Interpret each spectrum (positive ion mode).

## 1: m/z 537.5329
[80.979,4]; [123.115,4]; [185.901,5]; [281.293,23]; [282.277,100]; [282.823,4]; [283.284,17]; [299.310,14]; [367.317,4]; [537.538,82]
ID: [M+H]+ of C34H68N2O2; a weak lead is N-[2-(hexadecanoylamino)ethyl]hexadecanamide, CCCCCCCCCCCCCCCC(=O)NCCNC(=O)CCCCCCCCCCCCCCC or something close to it. Class: Fatty Acyls. A better scan would help confirm this. Retention time: 8.9 min.
Structure candidates for C34H68N2O2 [M+H]+, most likely first: 0.59 N-[2-(hexadecanoylamino)ethyl]hexadecanamide, CCCCCCCCCCCCCCCC(=O)NCCNC(=O)CCCCCCCCCCCCCCC | 0.41 not listed
Assigned peaks: 281.293 = C18H37N2+ | 282.277 = C18H36NO+ | 537.538 = precursor

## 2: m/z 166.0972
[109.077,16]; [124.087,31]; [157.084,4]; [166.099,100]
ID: Likely formula C8H11N3O ([M+H]+, ion C8H12N3O+). Retention time: 8.9 min.
Assigned peaks: 109.077 = C6H9N2+ | 124.087 = C6H10N3+ | 166.099 = precursor

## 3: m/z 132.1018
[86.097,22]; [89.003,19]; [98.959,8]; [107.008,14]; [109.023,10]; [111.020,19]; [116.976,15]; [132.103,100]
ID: Likely formula C6H13NO2 ([M+H]+, ion C6H14NO2+). Retention time: 9.1 min.

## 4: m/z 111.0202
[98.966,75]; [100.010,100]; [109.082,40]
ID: Tentative composition C2H8O3P+. A better scan would help confirm this. Retention time: 9.2 min.

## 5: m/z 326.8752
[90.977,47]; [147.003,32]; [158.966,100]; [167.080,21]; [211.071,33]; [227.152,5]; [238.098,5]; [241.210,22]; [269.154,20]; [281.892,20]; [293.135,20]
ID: Reads as inorganic or metal-containing ion. A better scan would help confirm this. Retention time: 9.4 min.

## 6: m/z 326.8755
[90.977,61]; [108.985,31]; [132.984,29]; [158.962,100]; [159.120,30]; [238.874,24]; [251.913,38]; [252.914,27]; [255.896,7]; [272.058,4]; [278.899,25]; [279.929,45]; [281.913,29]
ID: Reads as inorganic or metal-containing ion. A better scan would help confirm this. Retention time: 9.4 min.

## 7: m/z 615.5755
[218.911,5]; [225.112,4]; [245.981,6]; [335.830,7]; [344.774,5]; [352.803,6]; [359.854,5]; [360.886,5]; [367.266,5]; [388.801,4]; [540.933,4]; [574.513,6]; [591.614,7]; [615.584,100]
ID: Tentative composition C38H76N2NaO2+. This ion alone may not settle the call. Retention time: 9.5 min.

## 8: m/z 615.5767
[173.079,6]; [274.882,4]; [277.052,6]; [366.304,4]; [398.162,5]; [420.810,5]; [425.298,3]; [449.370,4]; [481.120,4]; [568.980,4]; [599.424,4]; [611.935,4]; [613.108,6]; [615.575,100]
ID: Tentative composition C38H76N2NaO2+. This ion alone may not settle the call. Retention time: 9.6 min.

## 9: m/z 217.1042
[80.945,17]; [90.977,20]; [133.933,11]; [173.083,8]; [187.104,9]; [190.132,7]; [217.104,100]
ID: Reads as inorganic or metal-containing ion. A better scan would help confirm this. Retention time: 9.7 min.

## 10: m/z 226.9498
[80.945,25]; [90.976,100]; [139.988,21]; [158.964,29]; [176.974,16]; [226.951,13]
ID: Probably not a sample metabolite as such: salt cluster ion, C3HO4F3Na3+. A better scan would help confirm this. Retention time: 9.7 min.

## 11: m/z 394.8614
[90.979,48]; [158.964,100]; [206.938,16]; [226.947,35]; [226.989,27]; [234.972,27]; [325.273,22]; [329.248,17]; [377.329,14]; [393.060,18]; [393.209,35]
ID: Probably not a sample metabolite as such: salt cluster ion, C3H7O8Cl2Na5K+. A better scan would help confirm this. Retention time: 9.7 min.

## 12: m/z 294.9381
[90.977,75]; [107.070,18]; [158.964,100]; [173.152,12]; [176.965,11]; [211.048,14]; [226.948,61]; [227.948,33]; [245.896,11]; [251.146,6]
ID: Probably not a sample metabolite as such: salt cluster ion, C4O4F6Na3+. Retention time: 9.8 min.

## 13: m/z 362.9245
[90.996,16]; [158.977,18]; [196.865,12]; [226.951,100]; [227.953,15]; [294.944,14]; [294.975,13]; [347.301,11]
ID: Reads as inorganic or metal-containing ion. A better scan would help confirm this. Retention time: 9.8 min.

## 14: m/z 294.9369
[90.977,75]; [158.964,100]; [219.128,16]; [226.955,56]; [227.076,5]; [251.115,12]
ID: Reads as inorganic or metal-containing ion. Retention time: 9.9 min.

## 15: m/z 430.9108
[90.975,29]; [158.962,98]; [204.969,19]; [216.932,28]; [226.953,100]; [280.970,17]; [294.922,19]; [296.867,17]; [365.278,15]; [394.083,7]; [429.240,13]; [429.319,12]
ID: Reads as inorganic or metal-containing ion. Retention time: 9.9 min.

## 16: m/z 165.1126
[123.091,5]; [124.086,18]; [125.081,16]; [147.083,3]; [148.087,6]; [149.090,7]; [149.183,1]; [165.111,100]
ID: Losses from the precursor: NH3 to 148.087. No formula scored well. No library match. Retention time: 9.9 min.

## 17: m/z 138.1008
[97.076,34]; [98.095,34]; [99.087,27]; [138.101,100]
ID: Tentative composition C7H12N3+. Retention time: 9.9 min.
Assigned peaks: 97.076 = C5H9N2+ | 98.095 = C6H12N+ | 138.101 = precursor

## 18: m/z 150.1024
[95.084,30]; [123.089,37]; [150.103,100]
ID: Ion formula C8H12N3+; adduct and structure open. A better scan would help confirm this. Retention time: 9.9 min.

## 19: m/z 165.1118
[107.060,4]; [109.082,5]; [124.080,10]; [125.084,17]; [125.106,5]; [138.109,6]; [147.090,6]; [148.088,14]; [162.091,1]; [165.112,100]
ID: Tentative composition C8H13N4+. A better scan would help confirm this. Retention time: 9.9 min.
Assigned peaks: 107.060 = C6H7N2+ | 125.084 = C5H9N4+ | 125.106 = C7H13N2+ | 148.088 = C8H10N3+ | 165.112 = precursor

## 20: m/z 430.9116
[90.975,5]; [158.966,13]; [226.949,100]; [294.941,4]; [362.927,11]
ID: Reads as inorganic or metal-containing ion. Retention time: 9.9 min.

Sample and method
Organism or sample type: Homo sapiens
Mass spectrometer: maXis
This injection: extract: ethanol-water 1:1; clinical group: healthy; material: facial skin swab; method: C18 reverse phase, ESI positive, maXis
Project: Shiseido skin samples
